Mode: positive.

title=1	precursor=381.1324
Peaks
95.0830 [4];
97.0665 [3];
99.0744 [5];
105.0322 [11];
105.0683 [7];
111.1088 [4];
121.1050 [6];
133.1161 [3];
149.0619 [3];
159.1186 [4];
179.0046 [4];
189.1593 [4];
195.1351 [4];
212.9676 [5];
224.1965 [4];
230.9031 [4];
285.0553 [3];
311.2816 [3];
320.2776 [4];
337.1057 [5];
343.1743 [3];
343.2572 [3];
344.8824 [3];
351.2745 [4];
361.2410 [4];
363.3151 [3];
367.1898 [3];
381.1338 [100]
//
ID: Composition C20H22NaO6+; not identified further. Retention 4.8 min.

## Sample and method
Species: Homo sapiens
Instrument: maXis
Material: stool
Treatment: antibiotic use within <1 week
Clinical group: vaginal birth
Extract: 90% EtOH
Data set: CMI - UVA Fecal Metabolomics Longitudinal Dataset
